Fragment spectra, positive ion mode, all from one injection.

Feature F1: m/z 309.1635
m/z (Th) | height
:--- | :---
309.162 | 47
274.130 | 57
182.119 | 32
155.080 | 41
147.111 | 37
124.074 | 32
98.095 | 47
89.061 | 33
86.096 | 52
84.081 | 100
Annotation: C12H25N2O7+; most likely C12H24N2O7 as [M+H]+. No structure assigned. This scan alone may not settle the call.
Peak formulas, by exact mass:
m/z 309.162 precursor
m/z 274.130 C12H20NO6+ (loss of H2O + NH3)
m/z 182.119 C10H16NO2+ (loss of C2H9NO5)
m/z 155.080 C7H11N2O2+ (loss of C5H14O5)
m/z 147.111 C6H15N2O2+ (loss of C6H10O5)
m/z 124.074 C7H10NO+ (loss of C5H15NO6)
m/z 98.095 C6H12N+
m/z 89.061 C4H9O2+
m/z 86.096 C5H12N+
m/z 84.081 C5H10N+
Structure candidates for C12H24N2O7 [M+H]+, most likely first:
fructosyl-lysine, NC(CCCCNCC(=O)C(O)C(O)C(O)CO)C(=O)O 0.25
NCCCCC(NCC1(O)OCC(O)C(O)C1O)C(=O)O 0.03
not listed 0.72

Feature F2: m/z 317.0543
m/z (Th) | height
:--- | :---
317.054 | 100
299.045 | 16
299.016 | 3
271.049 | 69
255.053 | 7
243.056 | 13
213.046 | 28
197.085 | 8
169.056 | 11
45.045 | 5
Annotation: Losses from the precursor: H2O to 299.045, CH2O2 to 271.049, C2H2O3 to 243.056. Ranked ion formulas (unconfirmed): C10H13N4O6S+ 0.56. Top candidate: [M+H]+ of C10H12N4O6S. Under C10H13N4O6S+: fragment formulas: 299.045 C10H11N4O5S+, 271.049 C9H11N4O4S+, 255.053 C9H11N4O3S+, 243.056 C8H11N4O3S+.

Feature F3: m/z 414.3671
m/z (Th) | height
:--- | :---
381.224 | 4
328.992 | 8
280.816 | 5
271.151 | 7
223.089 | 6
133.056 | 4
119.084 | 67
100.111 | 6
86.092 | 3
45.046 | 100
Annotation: Fragments with one fitting formula: 100.111 C6H14N+. Ranked ion formulas (unconfirmed): C23H48N3O3+ 0.37.

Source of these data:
Organism or sample type: Homo sapiens
Mass spectrometer: 6545 Q-TOF LC/MS
Study: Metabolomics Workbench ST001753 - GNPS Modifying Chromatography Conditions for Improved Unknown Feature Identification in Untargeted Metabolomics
